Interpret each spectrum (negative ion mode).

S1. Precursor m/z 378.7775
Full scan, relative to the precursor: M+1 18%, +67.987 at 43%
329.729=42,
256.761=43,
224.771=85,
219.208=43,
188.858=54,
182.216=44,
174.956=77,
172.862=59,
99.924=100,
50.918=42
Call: Likely inorganic or metal-containing ion. Retention 246 s. Energy setting: 40.

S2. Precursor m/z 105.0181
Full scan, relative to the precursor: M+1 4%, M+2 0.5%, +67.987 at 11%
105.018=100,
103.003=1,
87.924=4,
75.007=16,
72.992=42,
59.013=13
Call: Ion formula probably C3H5O4-. Retention 247 s. Energy setting: 40.
Annotated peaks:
- m/z 59.013 C2H3O2- (CH2O2 lost)
- m/z 72.992 C2HO3- (CH4O lost)
- m/z 75.007 C2H3O3- (CH2O lost)
- m/z 105.018 C3H5O4- precursor

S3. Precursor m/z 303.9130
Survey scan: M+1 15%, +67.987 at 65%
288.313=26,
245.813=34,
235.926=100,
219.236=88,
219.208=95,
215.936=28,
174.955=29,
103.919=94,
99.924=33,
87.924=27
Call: Likely inorganic or metal-containing ion. Retention 247 s. Energy setting: 40.

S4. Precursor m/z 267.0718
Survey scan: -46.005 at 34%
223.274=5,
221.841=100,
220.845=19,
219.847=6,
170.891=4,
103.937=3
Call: Likely inorganic or metal-containing ion. This scan alone may not settle the call. Retention 248 s. Energy setting: 40.

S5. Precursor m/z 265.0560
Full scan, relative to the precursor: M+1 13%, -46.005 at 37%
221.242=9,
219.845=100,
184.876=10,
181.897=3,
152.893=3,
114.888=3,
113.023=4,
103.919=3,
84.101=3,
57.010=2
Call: Likely inorganic or metal-containing ion. Retention 248 s. Energy setting: 40.

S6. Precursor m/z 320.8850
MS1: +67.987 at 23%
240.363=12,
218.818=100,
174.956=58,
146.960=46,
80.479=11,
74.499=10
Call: Likely inorganic or metal-containing ion. Retention 248 s. Energy setting: 40.

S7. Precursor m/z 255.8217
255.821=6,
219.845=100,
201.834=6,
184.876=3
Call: Likely inorganic or metal-containing ion. Retention 248 s. Energy setting: 40.

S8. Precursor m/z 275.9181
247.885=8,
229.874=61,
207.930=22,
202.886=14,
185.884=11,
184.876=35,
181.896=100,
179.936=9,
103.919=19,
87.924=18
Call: Likely inorganic or metal-containing ion. The spectrum may be mixed. Retention 248 s. Energy setting: 40.

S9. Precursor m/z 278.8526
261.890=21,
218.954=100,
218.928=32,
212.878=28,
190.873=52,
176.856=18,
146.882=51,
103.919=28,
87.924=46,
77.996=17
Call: Likely inorganic or metal-containing ion. The spectrum may be mixed. Retention 248 s. Energy setting: 40.

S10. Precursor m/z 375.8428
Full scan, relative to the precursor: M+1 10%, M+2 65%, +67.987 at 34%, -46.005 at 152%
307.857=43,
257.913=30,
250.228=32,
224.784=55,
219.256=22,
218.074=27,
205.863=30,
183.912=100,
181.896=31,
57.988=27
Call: Likely inorganic or metal-containing ion. Retention 249 s. Energy setting: 40.

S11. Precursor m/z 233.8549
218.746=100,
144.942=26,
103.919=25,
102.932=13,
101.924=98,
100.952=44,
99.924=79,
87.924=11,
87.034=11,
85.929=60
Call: Likely inorganic or metal-containing ion. The spectrum may be mixed. Retention 250 s. Energy setting: 40.

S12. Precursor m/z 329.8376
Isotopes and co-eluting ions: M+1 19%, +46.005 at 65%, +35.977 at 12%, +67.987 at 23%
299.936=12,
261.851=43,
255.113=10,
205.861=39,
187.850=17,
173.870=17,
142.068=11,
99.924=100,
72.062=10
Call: Likely inorganic or metal-containing ion. Retention 251 s. Energy setting: 40.

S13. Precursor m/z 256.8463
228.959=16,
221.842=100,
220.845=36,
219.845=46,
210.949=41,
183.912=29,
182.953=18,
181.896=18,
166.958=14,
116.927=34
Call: Likely inorganic or metal-containing ion. The spectrum may be mixed. Retention 251 s. Energy setting: 40.

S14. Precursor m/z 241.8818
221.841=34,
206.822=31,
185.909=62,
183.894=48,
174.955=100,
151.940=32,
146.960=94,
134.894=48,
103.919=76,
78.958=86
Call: Likely inorganic or metal-containing ion. The spectrum may be mixed. Retention 251 s. Energy setting: 40.

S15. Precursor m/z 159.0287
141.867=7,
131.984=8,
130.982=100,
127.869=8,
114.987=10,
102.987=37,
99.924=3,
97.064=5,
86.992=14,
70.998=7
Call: Ion formula probably C6H7O5-. This spectrum alone may not be enough to confirm it. Much of the strong signal is not assigned to this ion. The spectrum may be mixed. Retention 251 s. Energy setting: 40.

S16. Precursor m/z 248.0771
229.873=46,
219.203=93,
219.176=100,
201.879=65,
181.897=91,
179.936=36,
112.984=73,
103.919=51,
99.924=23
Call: Likely inorganic or metal-containing ion. The spectrum may be mixed. Retention 251 s. Energy setting: 40.

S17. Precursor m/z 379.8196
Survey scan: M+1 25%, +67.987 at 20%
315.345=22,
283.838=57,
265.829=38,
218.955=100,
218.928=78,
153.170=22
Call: Likely inorganic or metal-containing ion. Retention 251 s. Energy setting: 40.

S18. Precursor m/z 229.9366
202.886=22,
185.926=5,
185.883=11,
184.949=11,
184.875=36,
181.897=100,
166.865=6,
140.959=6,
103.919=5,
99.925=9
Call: Likely inorganic or metal-containing ion. The spectrum may be mixed. Retention 251 s. Energy setting: 40.

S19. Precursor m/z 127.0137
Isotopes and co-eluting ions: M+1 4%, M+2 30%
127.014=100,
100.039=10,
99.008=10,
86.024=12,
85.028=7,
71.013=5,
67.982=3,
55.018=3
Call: Formula: undetermined. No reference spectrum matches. Retention 252 s. Energy setting: 40.

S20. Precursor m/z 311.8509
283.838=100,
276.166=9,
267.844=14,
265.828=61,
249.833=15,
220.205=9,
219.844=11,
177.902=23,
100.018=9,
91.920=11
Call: Likely inorganic or metal-containing ion. The spectrum may be mixed. Retention 252 s. Energy setting: 40.

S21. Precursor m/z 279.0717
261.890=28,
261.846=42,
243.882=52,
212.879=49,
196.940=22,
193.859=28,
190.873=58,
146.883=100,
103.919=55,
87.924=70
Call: Likely inorganic or metal-containing ion. The spectrum may be mixed. Retention 252 s. Energy setting: 40.

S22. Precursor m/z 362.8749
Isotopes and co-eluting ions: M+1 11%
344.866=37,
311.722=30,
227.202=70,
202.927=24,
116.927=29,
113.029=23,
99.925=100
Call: Likely inorganic or metal-containing ion. Retention 252 s. Energy setting: 40.

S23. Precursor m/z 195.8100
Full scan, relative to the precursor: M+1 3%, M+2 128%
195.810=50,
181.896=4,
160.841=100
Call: Likely inorganic or metal-containing ion. Retention 252 s. Energy setting: 40.

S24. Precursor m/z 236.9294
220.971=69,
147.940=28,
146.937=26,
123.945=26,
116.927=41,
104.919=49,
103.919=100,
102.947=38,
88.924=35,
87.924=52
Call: Likely inorganic or metal-containing ion. Retention 252 s. Energy setting: 40.

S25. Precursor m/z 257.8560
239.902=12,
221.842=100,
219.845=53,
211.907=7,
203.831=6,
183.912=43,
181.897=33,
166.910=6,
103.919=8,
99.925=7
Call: Likely inorganic or metal-containing ion. The spectrum may be mixed. Retention 253 s. Energy setting: 40.

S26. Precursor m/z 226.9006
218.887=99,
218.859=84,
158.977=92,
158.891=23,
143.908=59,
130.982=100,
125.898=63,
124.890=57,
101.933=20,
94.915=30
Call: Likely inorganic or metal-containing ion. The spectrum may be mixed. Retention 253 s. Energy setting: 40.

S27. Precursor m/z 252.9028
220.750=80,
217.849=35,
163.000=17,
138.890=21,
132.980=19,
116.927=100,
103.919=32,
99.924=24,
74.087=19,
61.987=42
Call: Likely inorganic or metal-containing ion. The spectrum may be mixed. Retention 253 s. Energy setting: 40.

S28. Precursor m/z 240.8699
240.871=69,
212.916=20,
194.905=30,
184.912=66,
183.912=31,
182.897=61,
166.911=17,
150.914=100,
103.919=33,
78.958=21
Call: Likely inorganic or metal-containing ion. The spectrum may be mixed. Retention 253 s. Energy setting: 40.

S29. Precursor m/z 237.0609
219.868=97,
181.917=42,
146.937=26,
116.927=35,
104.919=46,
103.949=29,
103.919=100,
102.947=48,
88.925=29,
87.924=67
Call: Likely inorganic or metal-containing ion. The spectrum may be mixed. Retention 254 s. Energy setting: 40.

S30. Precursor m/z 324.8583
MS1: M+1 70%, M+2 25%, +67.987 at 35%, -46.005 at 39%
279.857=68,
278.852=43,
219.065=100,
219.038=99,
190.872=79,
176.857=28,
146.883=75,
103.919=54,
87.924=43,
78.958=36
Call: Likely inorganic or metal-containing ion. Retention 254 s. Energy setting: 40.

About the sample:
Sample origin: Edwardsiella tarda
Instrument: Agilent 6470A
Medium: M9 minimal medium
Treatment: control (no arginine)
Strain: ATCC 15947
Time: 5 h
Material: Bacterial cells
This injection: sample source: Wild-type
Study: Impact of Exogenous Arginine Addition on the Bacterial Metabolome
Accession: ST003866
